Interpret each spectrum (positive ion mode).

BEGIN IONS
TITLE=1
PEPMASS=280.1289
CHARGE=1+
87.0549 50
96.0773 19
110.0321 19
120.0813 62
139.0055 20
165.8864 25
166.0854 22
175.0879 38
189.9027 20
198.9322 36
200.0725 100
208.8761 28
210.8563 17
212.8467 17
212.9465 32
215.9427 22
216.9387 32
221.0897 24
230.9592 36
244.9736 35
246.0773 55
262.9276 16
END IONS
Tentatively asparaginyl-phenylalanine, NC(=O)CC(N)C(=O)NC(Cc1ccccc1)C(=O)O or a related isomer (C13H17N3O4, [M+H]+). Some main peaks are unassigned, so the spectrum may be mixed. Observed at 5.3 min.

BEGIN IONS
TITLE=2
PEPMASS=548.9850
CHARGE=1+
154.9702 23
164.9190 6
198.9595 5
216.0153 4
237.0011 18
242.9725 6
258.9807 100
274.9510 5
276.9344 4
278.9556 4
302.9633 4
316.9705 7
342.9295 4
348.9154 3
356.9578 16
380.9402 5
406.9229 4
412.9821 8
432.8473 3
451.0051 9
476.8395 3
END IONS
Reads as inorganic or metal-containing ion. (p = 0.80). Observed at 2.4 min.

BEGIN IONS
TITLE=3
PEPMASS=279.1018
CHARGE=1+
56.0492 51 C3H6N+
80.9468 14
84.0454 81 C4H6NO+
84.9598 18
87.0275 33 C4H7S+
102.0544 38 C4H8NO2+ from *CCC(N)C(=O)O
104.0537 100 C4H10NS+
130.0488 22
133.0304 89
136.9308 23
144.9910 26
150.0590 87 C5H12NO2S+ from *NC(CCSC)C(=O)O
168.0654 30 C8H10NO3+
168.9204 17
185.8888 19
196.8914 22
214.9440 18
231.0546 15
242.8755 14
260.8592 18
261.0922 13 C10H17N2O4S+ (loss of H2O)
262.0716 21
END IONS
Likely gamma-Glutamylmethionine, CSCCC(NC(=O)CCC(N)C(=O)O)C(=O)O (C10H18N2O5S, [M+H]+). (p = 0.79). Observed at 4.1 min.
Possible structures for C10H18N2O5S [M+H]+ (probability): gamma-Glutamylmethionine, CSCCC(NC(=O)CCC(N)C(=O)O)C(=O)O (0.79) | something else (0.21)

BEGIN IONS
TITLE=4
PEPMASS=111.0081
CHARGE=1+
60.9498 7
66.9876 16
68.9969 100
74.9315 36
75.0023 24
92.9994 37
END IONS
Ion formula probably C5H3O3+. Possibly formed in the source. Observed at 2.4 min.

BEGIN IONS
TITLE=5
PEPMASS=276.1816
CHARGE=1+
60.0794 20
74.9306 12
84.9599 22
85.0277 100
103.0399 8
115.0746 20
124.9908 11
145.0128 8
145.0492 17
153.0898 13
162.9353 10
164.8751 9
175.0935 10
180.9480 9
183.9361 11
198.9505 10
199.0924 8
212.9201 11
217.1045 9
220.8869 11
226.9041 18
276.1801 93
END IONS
Ion formula C13H26NO5+; adduct and structure open. Observed at 4.9 min.

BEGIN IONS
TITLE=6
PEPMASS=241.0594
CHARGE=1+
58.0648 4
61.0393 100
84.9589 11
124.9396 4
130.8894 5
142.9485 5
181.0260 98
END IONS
Candidate ion formulas, none certain: C6H14N2O6P+ (62% of fragment height). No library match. Observed at 2.6 min.

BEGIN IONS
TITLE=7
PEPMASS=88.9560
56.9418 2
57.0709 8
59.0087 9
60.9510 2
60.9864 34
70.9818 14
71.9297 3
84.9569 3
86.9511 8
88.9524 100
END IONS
Reads as inorganic or metal-containing ion. (p = 0.80). Observed at 3.9 min.

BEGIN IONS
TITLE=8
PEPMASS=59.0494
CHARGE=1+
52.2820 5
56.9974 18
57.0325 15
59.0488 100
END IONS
Ion formula probably C3H7O+. Possibly formed in the source. Observed at 4.8 min.

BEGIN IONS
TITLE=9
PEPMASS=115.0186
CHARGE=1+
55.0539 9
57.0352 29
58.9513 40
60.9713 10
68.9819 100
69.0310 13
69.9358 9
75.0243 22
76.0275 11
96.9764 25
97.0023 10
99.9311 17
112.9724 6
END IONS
Reads as inorganic or metal-containing ion. A better scan would help confirm this. (p = 0.72). Observed at 3.2 min.

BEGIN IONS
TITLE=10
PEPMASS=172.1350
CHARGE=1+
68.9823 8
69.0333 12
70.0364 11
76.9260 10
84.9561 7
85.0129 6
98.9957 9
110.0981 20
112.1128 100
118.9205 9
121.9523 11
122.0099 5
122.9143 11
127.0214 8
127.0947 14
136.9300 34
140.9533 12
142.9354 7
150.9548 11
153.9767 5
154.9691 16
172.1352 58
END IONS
Precursor loses C2H4O2 to 112.1128. No formula scored well. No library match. Observed at 3.0 min.

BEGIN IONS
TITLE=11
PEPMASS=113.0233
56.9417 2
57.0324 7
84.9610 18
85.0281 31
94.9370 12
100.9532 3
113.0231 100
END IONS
C5H5O3+; most likely C5H4O3 as [M+H]+. No structure assigned. Observed at 4.3 min.

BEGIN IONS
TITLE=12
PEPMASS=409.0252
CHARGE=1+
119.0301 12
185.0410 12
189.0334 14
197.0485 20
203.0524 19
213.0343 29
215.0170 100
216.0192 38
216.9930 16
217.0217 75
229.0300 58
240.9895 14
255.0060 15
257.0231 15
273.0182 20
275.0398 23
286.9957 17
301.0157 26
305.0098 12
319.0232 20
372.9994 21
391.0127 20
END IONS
Probably not a sample metabolite as such: iron adduct ion, FeC16H17O9+. (p = 0.76). Observed at 2.4 min.

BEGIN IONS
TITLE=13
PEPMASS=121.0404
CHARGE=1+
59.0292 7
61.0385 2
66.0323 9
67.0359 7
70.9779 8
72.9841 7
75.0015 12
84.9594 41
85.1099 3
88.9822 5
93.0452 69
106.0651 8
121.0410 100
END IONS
Ion formula C6H5N2O+; adduct and structure open. Observed at 2.6 min.

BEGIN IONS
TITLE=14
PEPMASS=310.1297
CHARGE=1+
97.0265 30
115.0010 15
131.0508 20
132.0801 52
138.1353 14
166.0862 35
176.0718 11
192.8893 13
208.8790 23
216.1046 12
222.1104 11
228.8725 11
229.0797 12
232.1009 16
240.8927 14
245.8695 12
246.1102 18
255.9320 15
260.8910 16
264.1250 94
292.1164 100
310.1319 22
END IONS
Ion formula C15H20NO6+; adduct and structure open. Observed at 4.4 min.

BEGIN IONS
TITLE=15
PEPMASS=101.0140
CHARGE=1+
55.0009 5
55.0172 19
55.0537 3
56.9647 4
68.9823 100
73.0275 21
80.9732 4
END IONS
No formula scored well. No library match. Observed at 2.8 min.

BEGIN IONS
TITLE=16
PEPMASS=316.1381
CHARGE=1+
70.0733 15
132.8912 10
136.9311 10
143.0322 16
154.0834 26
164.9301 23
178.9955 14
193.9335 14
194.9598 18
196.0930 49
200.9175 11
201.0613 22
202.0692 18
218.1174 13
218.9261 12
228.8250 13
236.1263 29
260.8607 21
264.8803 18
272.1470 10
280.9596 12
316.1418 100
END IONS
Precursor loses CO2 to 272.1470, C6H10O5 to 154.0834. No formula scored well. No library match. Observed at 3.2 min.

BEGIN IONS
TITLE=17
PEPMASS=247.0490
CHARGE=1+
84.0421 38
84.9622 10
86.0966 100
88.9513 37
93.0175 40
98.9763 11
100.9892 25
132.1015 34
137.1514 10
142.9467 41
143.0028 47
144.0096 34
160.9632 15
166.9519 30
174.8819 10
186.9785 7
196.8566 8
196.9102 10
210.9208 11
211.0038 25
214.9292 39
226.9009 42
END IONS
Precursor loses C6H10O4 to 100.9892. No formula scored well. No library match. Observed at 2.9 min.

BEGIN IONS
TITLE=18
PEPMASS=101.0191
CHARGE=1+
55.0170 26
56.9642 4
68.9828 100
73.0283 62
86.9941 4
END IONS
No formula scored well. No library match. Observed at 2.8 min.

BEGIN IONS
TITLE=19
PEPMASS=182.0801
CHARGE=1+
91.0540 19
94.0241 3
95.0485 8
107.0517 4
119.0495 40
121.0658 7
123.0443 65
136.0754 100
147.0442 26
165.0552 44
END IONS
No formula scored well. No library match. Observed at 2.8 min.

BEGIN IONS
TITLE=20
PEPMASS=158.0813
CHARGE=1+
53.0386 7 C4H5+
62.0584 9
69.0336 19 C4H5O+ (loss of C3H7NO2)
76.9273 19
77.0386 4 C6H5+ (loss of CH7NO3)
81.0320 4
94.0671 4
96.0427 8
97.0281 58 C5H5O2+ (loss of C2H7NO)
103.9500 3
112.1148 9
112.9903 9
122.0601 100 C7H8NO+ (loss of 2 H2O)
123.9208 5
132.8863 8
139.9222 15
139.9644 9
140.0717 43 C7H10NO2+ (loss of H2O)
END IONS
Ion formula probably C7H12NO3+. Another ion of the same compound would help confirm this. (p = 0.86). Observed at 3.8 min.

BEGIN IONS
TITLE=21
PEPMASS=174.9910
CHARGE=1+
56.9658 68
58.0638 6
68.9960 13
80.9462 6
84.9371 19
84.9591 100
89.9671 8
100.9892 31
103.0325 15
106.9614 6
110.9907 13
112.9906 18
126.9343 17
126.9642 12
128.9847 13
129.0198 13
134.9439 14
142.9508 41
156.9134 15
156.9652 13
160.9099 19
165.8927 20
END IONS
Precursor loses CH2O2 to 128.9847, C2H2O3 to 100.9892. No formula scored well. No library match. Observed at 3.9 min.

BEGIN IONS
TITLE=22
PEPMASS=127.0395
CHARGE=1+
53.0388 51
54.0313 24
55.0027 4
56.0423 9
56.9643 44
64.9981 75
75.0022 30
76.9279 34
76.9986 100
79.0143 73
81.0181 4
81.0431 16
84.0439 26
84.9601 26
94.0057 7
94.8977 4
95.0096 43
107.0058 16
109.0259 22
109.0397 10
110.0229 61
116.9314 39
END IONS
Ion formula probably C6H7O3+. Some main peaks are unassigned, so the spectrum may be mixed. Observed at 3.3 min.

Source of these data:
Source: Mus musculus
Acquired on: 6545 Q-TOF LC/MS
Sample metadata: material: bronchoalveolar lavage fluid; latitude and longitude as deposited: 40.00 N, 83.02 W; treatment: sham; health: ARDS (acute respiratory distress syndrome); extract: chloroform-methanol-water (1:3:1)
Data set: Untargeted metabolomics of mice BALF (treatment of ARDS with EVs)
